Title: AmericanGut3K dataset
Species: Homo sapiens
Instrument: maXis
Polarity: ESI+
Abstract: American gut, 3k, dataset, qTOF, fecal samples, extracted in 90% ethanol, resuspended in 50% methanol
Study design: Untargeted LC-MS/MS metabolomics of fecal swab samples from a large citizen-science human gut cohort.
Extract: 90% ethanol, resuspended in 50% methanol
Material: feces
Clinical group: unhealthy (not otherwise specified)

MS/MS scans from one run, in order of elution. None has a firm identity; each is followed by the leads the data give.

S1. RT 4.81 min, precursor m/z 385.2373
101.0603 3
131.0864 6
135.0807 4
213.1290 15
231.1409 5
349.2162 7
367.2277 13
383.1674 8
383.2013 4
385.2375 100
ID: Ion formula probably C24H33O4+.
Peaks: 385.2375: precursor; 367.2277: C24H31O3+ (H2O lost); 349.2162: C24H29O2+ (2 H2O lost); 213.1290: C15H17O+ (C9H16O3 lost); 135.0807: C9H11O+; 131.0864: C10H11+; 101.0603: C5H9O2+

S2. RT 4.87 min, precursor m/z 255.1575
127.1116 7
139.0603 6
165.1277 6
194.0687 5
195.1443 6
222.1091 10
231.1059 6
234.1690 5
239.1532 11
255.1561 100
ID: Ion formula probably C12H24NaO4+. This scan alone may not settle the call.

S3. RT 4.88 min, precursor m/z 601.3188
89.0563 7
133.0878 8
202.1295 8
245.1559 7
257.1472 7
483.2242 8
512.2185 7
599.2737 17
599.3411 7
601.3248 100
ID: Unassigned.

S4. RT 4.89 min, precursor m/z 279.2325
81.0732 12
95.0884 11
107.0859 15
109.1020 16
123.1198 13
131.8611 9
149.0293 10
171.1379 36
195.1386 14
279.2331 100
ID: Ion C18H31O2+, likely [M+H]+ of C18H30O2; structure open.

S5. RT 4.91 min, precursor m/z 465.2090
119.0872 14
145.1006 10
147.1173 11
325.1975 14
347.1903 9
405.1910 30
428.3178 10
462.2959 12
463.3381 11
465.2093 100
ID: Ion formula probably C22H34NaO9+. This scan alone may not settle the call.

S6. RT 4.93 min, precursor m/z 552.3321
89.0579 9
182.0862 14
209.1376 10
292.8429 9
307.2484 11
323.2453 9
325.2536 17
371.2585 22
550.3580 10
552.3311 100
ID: Ion formula probably C33H46NO6+. This scan alone may not settle the call.

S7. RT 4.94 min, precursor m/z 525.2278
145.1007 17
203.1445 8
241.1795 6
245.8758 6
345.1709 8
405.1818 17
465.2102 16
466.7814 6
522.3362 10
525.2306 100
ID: Ion formula probably C24H38NaO11+. This scan alone may not settle the call.

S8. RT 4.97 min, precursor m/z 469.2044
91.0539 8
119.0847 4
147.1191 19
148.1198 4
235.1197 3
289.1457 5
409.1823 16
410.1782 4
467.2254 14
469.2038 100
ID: Ion formula probably C21H34NaO10+. This scan alone may not settle the call.

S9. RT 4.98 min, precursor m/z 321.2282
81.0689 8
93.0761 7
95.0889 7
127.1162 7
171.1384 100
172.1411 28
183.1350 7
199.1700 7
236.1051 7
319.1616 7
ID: Ion C16H33O6+, likely [M+H]+ of C16H32O6; structure open. Class: Fatty Acyls. This scan alone may not settle the call.
Peaks: 199.1700: C12H23O2+ (C4H10O4 lost); 171.1384: C10H19O2+ (C6H14O4 lost)
Structure candidates for C16H32O6 [M+H]+, most likely first: 2-[2-[2-(2-hydroxyethoxy)ethoxy]ethoxy]ethyl octanoate, CCCCCCCC(=O)OCCOCCOCCOCCO (0.35); something else (0.65)

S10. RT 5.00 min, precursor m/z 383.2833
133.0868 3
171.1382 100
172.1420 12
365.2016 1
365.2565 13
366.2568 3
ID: Tentative formulas, best first: C23H35N4O+ (score 0.20, explains 54%).

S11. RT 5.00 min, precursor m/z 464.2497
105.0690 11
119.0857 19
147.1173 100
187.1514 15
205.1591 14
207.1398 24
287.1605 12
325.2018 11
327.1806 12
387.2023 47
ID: Ion formula probably C21H38NO10+.
Peaks: 387.2023: C19H31O8+ (C2H7NO2 lost); 327.1806: C17H27O6+ (C4H11NO4 lost); 325.2018: C18H29O5+ (C3H9NO5 lost); 207.1398: C13H19O2+; 205.1591: C14H21O+; 147.1173: C11H15+; 119.0857: C9H11+; 105.0690: C8H9+

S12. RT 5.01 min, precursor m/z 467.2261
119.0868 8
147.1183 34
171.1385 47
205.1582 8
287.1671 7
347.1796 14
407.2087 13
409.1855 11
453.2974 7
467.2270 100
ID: Ion formula probably C22H36NaO9+. This scan alone may not settle the call.
Peaks: 467.2270: precursor; 407.2087: C22H31O7+ (H5NaO2 lost); 171.1385: C10H19O2+; 147.1183: C11H15+; 119.0868: C9H11+

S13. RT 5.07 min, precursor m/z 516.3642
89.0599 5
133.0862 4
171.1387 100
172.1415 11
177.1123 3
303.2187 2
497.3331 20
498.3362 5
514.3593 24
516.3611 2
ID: Tentative formulas, best first: C26H50N3O7+ (score 0.26, explains 56%).

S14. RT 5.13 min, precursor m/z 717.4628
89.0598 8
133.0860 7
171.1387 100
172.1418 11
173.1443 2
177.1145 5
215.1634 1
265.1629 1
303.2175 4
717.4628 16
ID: Likely CCCCCCCC(=O)OCCOCCOCCOCCOCCOCCOCCOCCOCCOCCOCCOCCOCCO (C34H68O15, [M+H]+). Class: Fatty Acyls.
Peaks: 717.4628: precursor; 171.1387: C10H19O2+ from *CCOC(=O)CCCCCCC; 89.0598: C4H9O2+ from *CCOCCO
Structure candidates for C34H68O15 [M+H]+, most likely first: CCCCCCCC(=O)OCCOCCOCCOCCOCCOCCOCCOCCOCCOCCOCCOCCOCCO (0.75); something else (0.25)

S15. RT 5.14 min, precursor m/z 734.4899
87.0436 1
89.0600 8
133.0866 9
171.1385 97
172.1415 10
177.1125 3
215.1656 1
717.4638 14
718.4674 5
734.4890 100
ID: Likely CCCCCCCC(=O)OCCOCCOCCOCCOCCOCCOCCOCCOCCOCCOCCOCCOCCO (C34H68O15, [M+NH4]+). Class: Fatty Acyls.
Peaks: 734.4890: precursor; 717.4638: C34H69O15+ (NH3 lost); 171.1385: C10H19O2+ from *CCOC(=O)CCCCCCC; 89.0600: C4H9O2+ from *CCOCCO
Structure candidates for C34H68O15 [M+NH4]+, most likely first: CCCCCCCC(=O)OCCOCCOCCOCCOCCOCCOCCOCCOCCOCCOCCOCCOCCO (0.74); CCCCC(CC)C(=O)OCCOCCOCCOCCOCCOCCOCCOCCOCCOCCOCCOCCOCCO (0.04); something else (0.22)
